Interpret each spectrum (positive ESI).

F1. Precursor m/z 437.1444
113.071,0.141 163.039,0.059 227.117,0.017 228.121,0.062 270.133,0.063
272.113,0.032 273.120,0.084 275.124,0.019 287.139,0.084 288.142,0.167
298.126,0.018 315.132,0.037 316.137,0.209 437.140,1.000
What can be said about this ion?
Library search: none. No formula scored well. Small ions: 113.071 C5H9N2O+. Retention time: 2.3 min.

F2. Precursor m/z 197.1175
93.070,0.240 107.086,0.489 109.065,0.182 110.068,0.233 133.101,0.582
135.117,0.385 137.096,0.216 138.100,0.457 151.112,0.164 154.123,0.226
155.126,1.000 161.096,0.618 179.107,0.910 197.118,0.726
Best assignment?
[M+H]+ of C11H16O3, probably Loliolide, CC1(C)CC(O)CC2(C)OC(=O)C=C12. Class: Benzofurans. Retention time: 2.3 min.
Candidates for C11H16O3 [M+H]+, with the chance of each: Loliolide, CC1(C)CC(O)CC2(C)OC(=O)C=C12: 0.81; none of these: 0.19
Peak assignments: m/z 93.070 C7H9+; m/z 107.086 C8H11+ loss of C3H6O3; m/z 109.065 C7H9O+ loss of C4H8O2; m/z 133.101 C10H13+ loss of CH2O2 + H2O; m/z 135.117 C10H15+ loss of CH2O3; m/z 137.096 C9H13O+ loss of C2H4O2; m/z 151.112 C10H15O+ loss of CH2O2; m/z 161.096 C11H13O+ loss of 2 H2O; m/z 179.107 C11H15O2+ loss of H2O; m/z 197.118 C11H17O3+ (precursor)

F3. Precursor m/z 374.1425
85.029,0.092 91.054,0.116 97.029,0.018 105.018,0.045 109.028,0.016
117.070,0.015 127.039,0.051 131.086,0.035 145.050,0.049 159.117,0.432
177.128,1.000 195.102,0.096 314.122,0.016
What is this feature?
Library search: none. Tentative formulas, best first: C20H24NO4S+ 0.64; C14H25NNaO9+ 0.34. Top candidate: [M+H]+ of C20H23NO4S. Assuming C20H24NO4S+: fragment formulas: 195.102 C11H15O3+, 177.128 C12H17O+, 159.117 C12H15+, 145.050 C6H9O4+, 127.039 C6H7O3+, 105.018 C3H5O4+, 91.054 C7H7+, 85.029 C4H5O2+. Retention time: 2.4 min.

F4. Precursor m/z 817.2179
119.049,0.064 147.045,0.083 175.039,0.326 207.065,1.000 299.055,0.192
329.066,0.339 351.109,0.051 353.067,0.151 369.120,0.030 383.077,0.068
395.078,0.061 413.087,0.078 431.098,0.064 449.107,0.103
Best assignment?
Tentatively 7-O-(6-sinapoylglucosyl)isoorientin, COc1cc(C=CC(=O)OCC2OC(Oc3cc4oc(-c5ccc(O)c(O)c5)cc(=O)c4c(O)c3C3OC(CO)C(O)C(O)C3O)C(O)C(O)C2O)cc(OC)c1O or a related isomer (C38H40O20, [M+H]+). Class: Flavonoids. Retention time: 2.4 min.
Candidates for C38H40O20 [M+H]+, with the chance of each: 7-O-(6-sinapoylglucosyl)isoorientin, COc1cc(C=CC(=O)OCC2OC(Oc3cc4oc(-c5ccc(O)c(O)c5)cc(=O)c4c(O)c3C3OC(CO)C(O)C(O)C3O)C(O)C(O)C2O)cc(OC)c1O: 0.27; none of these: 0.73
Peak assignments: m/z 119.049 C8H7O+; m/z 147.045 C9H7O2+; m/z 175.039 C10H7O3+; m/z 207.065 C11H11O4+; m/z 299.055 C16H11O6+; m/z 329.066 C17H13O7+; m/z 351.109 C17H19O8+; m/z 353.067 C19H13O7+; m/z 383.077 C20H15O8+; m/z 395.078 C21H15O8+; m/z 413.087 C21H17O9+; m/z 431.098 C21H19O10+; m/z 449.107 C21H21O11+

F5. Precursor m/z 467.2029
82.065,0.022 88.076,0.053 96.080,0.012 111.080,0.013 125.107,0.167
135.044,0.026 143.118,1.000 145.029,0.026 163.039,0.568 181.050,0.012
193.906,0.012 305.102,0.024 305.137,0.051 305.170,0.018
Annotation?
Tentative composition C22H31N2O9+. Retention time: 2.5 min.
Peak assignments: m/z 88.076 C4H10NO+; m/z 125.107 C7H13N2+; m/z 143.118 C7H15N2O+; m/z 163.039 C9H7O3+

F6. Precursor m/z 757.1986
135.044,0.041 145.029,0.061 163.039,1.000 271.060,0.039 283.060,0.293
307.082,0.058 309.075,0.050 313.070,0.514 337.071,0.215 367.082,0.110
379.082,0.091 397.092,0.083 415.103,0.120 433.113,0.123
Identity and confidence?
Tentatively O=C(C=Cc1ccc(O)c(O)c1)OCC1OC(OC2C(c3c(O)cc4oc(-c5ccc(O)cc5)cc(=O)c4c3O)OC(CO)C(O)C2O)C(O)C(O)C1O or a related isomer (C36H36O18, [M+H]+). Class: Flavonoids. Retention time: 2.5 min.
Candidates for C36H36O18 [M+H]+, with the chance of each: O=C(C=Cc1ccc(O)c(O)c1)OCC1OC(OC2C(c3c(O)cc4oc(-c5ccc(O)cc5)cc(=O)c4c3O)OC(CO)C(O)C2O)C(O)C(O)C1O: 0.23; Isovitexin 7-O-(6'''-caffeoyl)-glucopyranoside, O=C(C=Cc1ccc(O)c(O)c1)OCC1OC(Oc2cc3oc(-c4ccc(O)cc4)cc(=O)c3c(O)c2C2OC(CO)C(O)C(O)C2O)C(O)C(O)C1O: 0.08; none of these: 0.69
Peak assignments: m/z 135.044 C8H7O2+; m/z 145.029 C9H5O2+; m/z 163.039 C9H7O3+; m/z 283.060 C16H11O5+; m/z 307.082 C15H15O7+; m/z 309.075 C18H13O5+; m/z 313.070 C17H13O6+; m/z 337.071 C19H13O6+; m/z 367.082 C20H15O7+; m/z 379.082 C21H15O7+; m/z 397.092 C21H17O8+; m/z 415.103 C21H19O9+; m/z 433.113 C21H21O10+

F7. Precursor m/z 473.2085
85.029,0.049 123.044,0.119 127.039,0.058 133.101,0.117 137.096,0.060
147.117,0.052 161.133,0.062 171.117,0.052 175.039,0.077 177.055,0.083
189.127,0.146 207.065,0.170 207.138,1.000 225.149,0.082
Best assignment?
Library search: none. Tentative formulas, best first: C28H29N2O5+ 0.24; C26H34O6P+ 0.22. Small ions: 171.117 C13H15+, 161.133 C12H17+, 147.117 C11H15+, 137.096 C9H13O+, 133.101 C10H13+, 127.039 C6H7O3+, 123.044 C7H7O2+. Retention time: 2.6 min.

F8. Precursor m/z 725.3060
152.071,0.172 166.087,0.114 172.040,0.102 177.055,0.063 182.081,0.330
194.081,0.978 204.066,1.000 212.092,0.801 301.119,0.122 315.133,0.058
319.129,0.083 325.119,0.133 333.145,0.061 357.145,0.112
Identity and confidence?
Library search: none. Tentative formulas, best first: C39H46N2NaO10+ 0.11. Small ions: 152.071 C8H10NO2+. Retention time: 2.6 min.

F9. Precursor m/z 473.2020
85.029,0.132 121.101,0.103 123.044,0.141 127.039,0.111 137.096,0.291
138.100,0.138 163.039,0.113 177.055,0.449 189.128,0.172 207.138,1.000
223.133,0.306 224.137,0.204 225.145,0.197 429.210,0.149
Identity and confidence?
C22H33O11+; most likely C22H32O11 as [M+H]+. No structure assigned. Retention time: 2.6 min.
Peak assignments: m/z 85.029 C4H5O2+; m/z 121.101 C9H13+; m/z 123.044 C7H7O2+; m/z 127.039 C6H7O3+; m/z 137.096 C9H13O+; m/z 163.039 C9H7O3+; m/z 177.055 C10H9O3+; m/z 189.128 C13H17O+; m/z 207.138 C13H19O2+; m/z 223.133 C13H19O3+

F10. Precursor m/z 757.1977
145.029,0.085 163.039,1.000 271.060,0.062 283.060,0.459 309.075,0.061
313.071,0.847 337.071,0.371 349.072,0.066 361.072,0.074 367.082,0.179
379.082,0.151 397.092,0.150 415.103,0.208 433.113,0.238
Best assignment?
Tentatively O=C(C=Cc1ccc(O)c(O)c1)OCC1OC(OC2C(c3c(O)cc4oc(-c5ccc(O)cc5)cc(=O)c4c3O)OC(CO)C(O)C2O)C(O)C(O)C1O or a related isomer (C36H36O18, [M+H]+). Class: Flavonoids. Retention time: 2.6 min.
Candidates for C36H36O18 [M+H]+, with the chance of each: O=C(C=Cc1ccc(O)c(O)c1)OCC1OC(OC2C(c3c(O)cc4oc(-c5ccc(O)cc5)cc(=O)c4c3O)OC(CO)C(O)C2O)C(O)C(O)C1O: 0.23; Isovitexin 7-O-(6'''-caffeoyl)-glucopyranoside, O=C(C=Cc1ccc(O)c(O)c1)OCC1OC(Oc2cc3oc(-c4ccc(O)cc4)cc(=O)c3c(O)c2C2OC(CO)C(O)C(O)C2O)C(O)C(O)C1O: 0.08; none of these: 0.69
Peak assignments: m/z 145.029 C9H5O2+; m/z 163.039 C9H7O3+; m/z 271.060 C15H11O5+; m/z 283.060 C16H11O5+; m/z 309.075 C18H13O5+; m/z 313.071 C17H13O6+; m/z 337.071 C19H13O6+; m/z 349.072 C20H13O6+; m/z 361.072 C21H13O6+; m/z 367.082 C20H15O7+; m/z 379.082 C21H15O7+; m/z 397.092 C21H17O8+; m/z 415.103 C21H19O9+; m/z 433.113 C21H21O10+

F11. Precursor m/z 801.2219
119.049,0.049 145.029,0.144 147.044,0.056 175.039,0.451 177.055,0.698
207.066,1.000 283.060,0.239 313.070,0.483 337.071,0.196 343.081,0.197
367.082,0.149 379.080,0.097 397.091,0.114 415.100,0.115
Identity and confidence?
Tentatively 6'''-O-Sinapoylsaponarin, COc1cc(C=CC(=O)OCC2OC(Oc3cc4oc(-c5ccc(O)cc5)cc(=O)c4c(O)c3C3OC(CO)C(O)C(O)C3O)C(O)C(O)C2O)cc(OC)c1O or a related isomer (C38H40O19, [M+H]+). Retention time: 2.7 min.
Candidates for C38H40O19 [M+H]+, with the chance of each: 6'''-O-Sinapoylsaponarin, COc1cc(C=CC(=O)OCC2OC(Oc3cc4oc(-c5ccc(O)cc5)cc(=O)c4c(O)c3C3OC(CO)C(O)C(O)C3O)C(O)C(O)C2O)cc(OC)c1O: 0.14; 2''-O-(6-sinapoylglucosyl)isovitexin, COc1cc(C=CC(=O)OCC2OC(OC3C(c4c(O)cc5oc(-c6ccc(O)cc6)cc(=O)c5c4O)OC(CO)C(O)C3O)C(O)C(O)C2O)cc(OC)c1O: 0.09; none of these: 0.77
Peak assignments: m/z 119.049 C8H7O+; m/z 145.029 C9H5O2+; m/z 147.044 C9H7O2+; m/z 175.039 C10H7O3+; m/z 177.055 C10H9O3+; m/z 207.066 C11H11O4+; m/z 283.060 C16H11O5+; m/z 313.070 C17H13O6+; m/z 337.071 C19H13O6+; m/z 343.081 C18H15O7+; m/z 367.082 C20H15O7+; m/z 397.091 C21H17O8+

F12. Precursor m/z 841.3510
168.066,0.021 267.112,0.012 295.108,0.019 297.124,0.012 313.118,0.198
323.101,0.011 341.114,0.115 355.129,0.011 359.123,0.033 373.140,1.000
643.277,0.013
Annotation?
Tentative composition C41H53N4O15+. Class: Tetrapyrroles and derivatives. This scan alone may not settle the call. Retention time: 2.7 min.
Peak assignments: m/z 313.118 C17H17N2O4+; m/z 341.114 C18H17N2O5+; m/z 373.140 C19H21N2O6+

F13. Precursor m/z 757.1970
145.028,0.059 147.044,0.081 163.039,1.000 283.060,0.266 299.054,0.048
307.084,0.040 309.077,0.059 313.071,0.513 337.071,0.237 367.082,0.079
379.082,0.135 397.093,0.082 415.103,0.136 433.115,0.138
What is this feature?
Tentatively O=C(C=Cc1ccc(O)c(O)c1)OCC1OC(OC2C(c3c(O)cc4oc(-c5ccc(O)cc5)cc(=O)c4c3O)OC(CO)C(O)C2O)C(O)C(O)C1O or a related isomer (C36H36O18, [M+H]+). Class: Flavonoids. Retention time: 2.7 min.
Candidates for C36H36O18 [M+H]+, with the chance of each: O=C(C=Cc1ccc(O)c(O)c1)OCC1OC(OC2C(c3c(O)cc4oc(-c5ccc(O)cc5)cc(=O)c4c3O)OC(CO)C(O)C2O)C(O)C(O)C1O: 0.23; Isovitexin 7-O-(6'''-caffeoyl)-glucopyranoside, O=C(C=Cc1ccc(O)c(O)c1)OCC1OC(Oc2cc3oc(-c4ccc(O)cc4)cc(=O)c3c(O)c2C2OC(CO)C(O)C(O)C2O)C(O)C(O)C1O: 0.08; none of these: 0.69
Peak assignments: m/z 145.028 C9H5O2+; m/z 147.044 C9H7O2+; m/z 163.039 C9H7O3+; m/z 283.060 C16H11O5+; m/z 299.054 C16H11O6+; m/z 309.077 C18H13O5+; m/z 313.071 C17H13O6+; m/z 337.071 C19H13O6+; m/z 367.082 C20H15O7+; m/z 379.082 C21H15O7+; m/z 397.093 C21H17O8+; m/z 415.103 C21H19O9+; m/z 433.115 C21H21O10+

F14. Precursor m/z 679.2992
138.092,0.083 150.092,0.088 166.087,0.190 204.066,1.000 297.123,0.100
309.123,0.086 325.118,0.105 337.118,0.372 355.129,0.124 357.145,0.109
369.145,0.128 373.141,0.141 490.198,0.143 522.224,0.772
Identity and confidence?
C35H43N4O10+; most likely C35H42N4O10 as [M+H]+. No structure assigned. Class: Tetrapyrroles and derivatives. Retention time: 2.8 min.
Candidates for C35H42N4O10 [M+H]+, with the chance of each: Hv-NCC-1, COC(=O)C1C(=O)c2c([nH]c(Cc3[nH]c(C=O)c(C)c3CCO)c2C)C1c1[nH]c(CC2NC(=O)C(C(O)CO)=C2C)c(C)c1CCC(=O)O: 0.48; none of these: 0.52
Peak assignments: m/z 138.092 C8H12NO+; m/z 150.092 C9H12NO+; m/z 166.087 C9H12NO2+; m/z 204.066 C11H10NO3+; m/z 297.123 C17H17N2O3+; m/z 309.123 C18H17N2O3+; m/z 325.118 C18H17N2O4+; m/z 337.118 C19H17N2O4+; m/z 355.129 C19H19N2O5+; m/z 357.145 C19H21N2O5+; m/z 369.145 C20H21N2O5+; m/z 373.141 C19H21N2O6+; m/z 490.198 C27H28N3O6+; m/z 522.224 C28H32N3O7+

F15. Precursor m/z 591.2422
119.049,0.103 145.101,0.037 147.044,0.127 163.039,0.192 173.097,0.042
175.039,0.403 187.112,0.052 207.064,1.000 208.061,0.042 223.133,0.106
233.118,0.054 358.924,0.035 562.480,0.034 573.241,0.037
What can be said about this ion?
Tentative composition C30H39O12+. Another ion of the same compound would help confirm this. Retention time: 3.0 min.

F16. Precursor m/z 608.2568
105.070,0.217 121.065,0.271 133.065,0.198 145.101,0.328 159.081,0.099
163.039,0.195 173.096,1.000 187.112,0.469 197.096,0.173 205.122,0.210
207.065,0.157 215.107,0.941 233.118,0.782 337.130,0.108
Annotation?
Tentative composition C26H42NO15+. Retention time: 3.0 min.
Peak assignments: m/z 105.070 C8H9+; m/z 121.065 C8H9O+; m/z 133.065 C9H9O+; m/z 145.101 C11H13+; m/z 159.081 C11H11O+; m/z 163.039 C9H7O3+; m/z 173.096 C12H13O+; m/z 187.112 C13H15O+; m/z 197.096 C14H13O+; m/z 205.122 C13H17O2+; m/z 207.065 C11H11O4+; m/z 215.107 C14H15O2+; m/z 233.118 C14H17O3+

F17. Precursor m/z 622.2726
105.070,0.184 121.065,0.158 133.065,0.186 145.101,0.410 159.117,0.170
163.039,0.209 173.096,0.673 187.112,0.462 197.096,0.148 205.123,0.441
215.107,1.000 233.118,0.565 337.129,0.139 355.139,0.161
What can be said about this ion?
Tentative composition C27H44NO15+. Retention time: 3.0 min.
Peak assignments: m/z 105.070 C8H9+; m/z 121.065 C8H9O+; m/z 133.065 C9H9O+; m/z 145.101 C11H13+; m/z 159.117 C12H15+; m/z 163.039 C9H7O3+; m/z 173.096 C12H13O+; m/z 187.112 C13H15O+; m/z 197.096 C14H13O+; m/z 205.123 C13H17O2+; m/z 215.107 C14H15O2+; m/z 233.118 C14H17O3+; m/z 337.129 C17H21O7+; m/z 355.139 C17H23O8+

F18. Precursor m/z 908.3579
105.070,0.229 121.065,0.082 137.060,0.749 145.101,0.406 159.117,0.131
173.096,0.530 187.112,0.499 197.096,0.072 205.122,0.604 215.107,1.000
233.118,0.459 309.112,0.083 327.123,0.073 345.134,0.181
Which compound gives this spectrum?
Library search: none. No formula scored well. Small ions: 159.117 C12H15+, 145.101 C11H13+, 105.070 C8H9+. Retention time: 3.1 min.

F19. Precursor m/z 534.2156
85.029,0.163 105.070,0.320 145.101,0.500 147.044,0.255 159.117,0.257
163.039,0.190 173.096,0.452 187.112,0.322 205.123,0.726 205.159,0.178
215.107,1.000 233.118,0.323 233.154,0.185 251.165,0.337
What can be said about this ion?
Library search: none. Tentative formulas, best first: C18H36N3O15+ 0.63. Assuming C18H36N3O15+: fragments: 251.165 C15H23O3+, 233.154 C15H21O2+, 233.118 C14H17O3+, 215.107 C14H15O2+, 205.159 C14H21O+, 205.123 C13H17O2+, 187.112 C13H15O+, 173.096 C12H13O+, 163.039 C9H7O3+, 159.117 C12H15+, 147.044 C9H7O2+, 145.101 C11H13+, 105.070 C8H9+, 85.029 C4H5O2+. Retention time: 3.1 min.

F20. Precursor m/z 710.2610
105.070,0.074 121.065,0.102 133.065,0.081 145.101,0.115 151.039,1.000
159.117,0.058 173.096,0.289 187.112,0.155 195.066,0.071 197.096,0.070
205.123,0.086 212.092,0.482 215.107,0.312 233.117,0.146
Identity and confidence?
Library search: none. Tentative formulas, best first: C40H40NO11+ 0.56. Top candidate: [M+H]+ of C40H39NO11. Assuming C40H40NO11+: fragments: 233.117 C14H17O3+, 215.107 C14H15O2+, 212.092 C10H14NO4+, 205.123 C13H17O2+, 197.096 C14H13O+, 195.066 C10H11O4+, 187.112 C13H15O+, 173.096 C12H13O+, 159.117 C12H15+, 151.039 C8H7O3+, 145.101 C11H13+, 133.065 C9H9O+, 121.065 C8H9O+, 105.070 C8H9+. Retention time: 3.2 min.

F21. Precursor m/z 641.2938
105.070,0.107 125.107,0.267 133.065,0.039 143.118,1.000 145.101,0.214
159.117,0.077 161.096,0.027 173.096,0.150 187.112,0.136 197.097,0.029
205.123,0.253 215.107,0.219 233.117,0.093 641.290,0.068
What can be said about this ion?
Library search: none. Tentative formulas, best first: C30H45N2O13+ 0.17. Small ions: 159.117 C12H15+, 145.101 C11H13+, 143.118 C7H15N2O+, 125.107 C7H13N2+, 105.070 C8H9+. Retention time: 3.2 min.

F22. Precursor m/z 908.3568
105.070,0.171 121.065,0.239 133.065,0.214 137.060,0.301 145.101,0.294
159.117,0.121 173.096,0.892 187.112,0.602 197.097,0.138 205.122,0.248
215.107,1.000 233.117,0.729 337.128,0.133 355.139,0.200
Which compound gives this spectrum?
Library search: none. No formula scored well. Small ions: 159.117 C12H15+, 145.101 C11H13+, 121.065 C8H9O+, 105.070 C8H9+. Retention time: 3.2 min.

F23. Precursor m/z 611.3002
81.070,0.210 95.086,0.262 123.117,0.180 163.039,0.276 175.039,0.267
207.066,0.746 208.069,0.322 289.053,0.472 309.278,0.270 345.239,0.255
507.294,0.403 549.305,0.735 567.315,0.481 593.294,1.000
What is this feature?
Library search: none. No formula scored well. Small ions: 123.117 C9H15+, 95.086 C7H11+, 81.070 C6H9+. Retention time: 3.2 min.

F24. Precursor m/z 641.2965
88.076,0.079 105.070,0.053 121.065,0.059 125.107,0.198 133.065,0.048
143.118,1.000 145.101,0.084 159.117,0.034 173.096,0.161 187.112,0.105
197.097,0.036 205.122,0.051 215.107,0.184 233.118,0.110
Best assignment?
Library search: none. No formula scored well. Small ions: 145.101 C11H13+, 143.118 C7H15N2O+, 125.107 C7H13N2+, 121.065 C8H9O+, 105.070 C8H9+, 88.076 C4H10NO+. Retention time: 3.3 min.

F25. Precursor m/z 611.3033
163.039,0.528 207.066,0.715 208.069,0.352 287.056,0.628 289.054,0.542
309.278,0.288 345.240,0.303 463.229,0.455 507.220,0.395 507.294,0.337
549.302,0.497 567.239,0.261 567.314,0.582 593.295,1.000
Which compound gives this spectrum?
Tentative composition C29H48NaO12+. This scan alone may not settle the call. Retention time: 3.3 min.
Peak assignments: m/z 163.039 C9H7O3+; m/z 207.066 C11H11O4+; m/z 287.056 C15H11O6+; m/z 289.054 C9H14NaO9+; m/z 309.278 C20H37O2+; m/z 345.240 C20H34NaO3+; m/z 463.229 C23H36NaO8+; m/z 507.220 C24H36NaO10+; m/z 549.302 C28H46NaO9+ loss of CH2O3; m/z 567.314 C28H48NaO10+ loss of CO2; m/z 593.295 C29H46NaO11+ loss of H2O

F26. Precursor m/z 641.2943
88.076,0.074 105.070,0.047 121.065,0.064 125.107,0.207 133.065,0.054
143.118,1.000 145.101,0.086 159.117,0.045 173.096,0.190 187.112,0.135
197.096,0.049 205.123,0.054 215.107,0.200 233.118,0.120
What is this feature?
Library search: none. Tentative formulas, best first: C30H45N2O13+ 0.11. Small ions: 145.101 C11H13+, 143.118 C7H15N2O+, 125.107 C7H13N2+, 121.065 C8H9O+, 88.076 C4H10NO+. Retention time: 3.3 min.

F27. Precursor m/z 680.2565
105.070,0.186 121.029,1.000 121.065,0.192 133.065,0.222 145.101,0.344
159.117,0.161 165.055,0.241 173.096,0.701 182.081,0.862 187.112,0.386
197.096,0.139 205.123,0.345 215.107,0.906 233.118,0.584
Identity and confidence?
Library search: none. Tentative formulas, best first: C32H42NO15+ 0.76. Top candidate: [M+NH4]+ of C32H38O15. Assuming C32H42NO15+: main product ions: 233.118 C14H17O3+, 215.107 C14H15O2+, 205.123 C13H17O2+, 197.096 C14H13O+, 187.112 C13H15O+, 182.081 C9H12NO3+, 173.096 C12H13O+, 165.055 C9H9O3+, 159.117 C12H15+, 145.101 C11H13+, 133.065 C9H9O+, 121.065 C8H9O+, 121.029 C7H5O2+, 105.070 C8H9+. Retention time: 3.3 min.

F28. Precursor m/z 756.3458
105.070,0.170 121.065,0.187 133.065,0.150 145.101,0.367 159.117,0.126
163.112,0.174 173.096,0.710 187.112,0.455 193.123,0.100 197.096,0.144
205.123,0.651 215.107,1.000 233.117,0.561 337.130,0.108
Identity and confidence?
Tentative composition C36H54NO16+. Retention time: 3.3 min.
Peak assignments: m/z 105.070 C8H9+; m/z 121.065 C8H9O+; m/z 133.065 C9H9O+; m/z 145.101 C11H13+; m/z 159.117 C12H15+; m/z 163.112 C11H15O+; m/z 173.096 C12H13O+; m/z 187.112 C13H15O+; m/z 193.123 C12H17O2+; m/z 197.096 C14H13O+; m/z 205.123 C13H17O2+; m/z 215.107 C14H15O2+; m/z 233.117 C14H17O3+; m/z 337.130 C17H21O7+

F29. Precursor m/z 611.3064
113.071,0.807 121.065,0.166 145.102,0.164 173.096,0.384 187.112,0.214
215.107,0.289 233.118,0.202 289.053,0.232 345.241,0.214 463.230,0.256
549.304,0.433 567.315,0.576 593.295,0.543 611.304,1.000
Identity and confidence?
C29H48NaO12+; most likely C29H48O12 as [M+Na]+. No structure assigned. This scan alone may not settle the call. Retention time: 3.3 min.
Peak assignments: m/z 121.065 C8H9O+; m/z 145.102 C11H13+; m/z 173.096 C12H13O+; m/z 187.112 C13H15O+; m/z 215.107 C14H15O2+; m/z 233.118 C14H17O3+; m/z 289.053 C9H14NaO9+; m/z 345.241 C20H34NaO3+; m/z 463.230 C23H36NaO8+; m/z 549.304 C28H46NaO9+ loss of CH2O3; m/z 567.315 C28H48NaO10+ loss of CO2; m/z 593.295 C29H46NaO11+ loss of H2O; m/z 611.304 C29H48NaO12+ (precursor)

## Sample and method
Sample origin: Cucumis melo
MS platform: Q Exactive
Treatment: Pseudomonas 1606 and 3610 together
Material: leaf 3
Title: bacterized plants
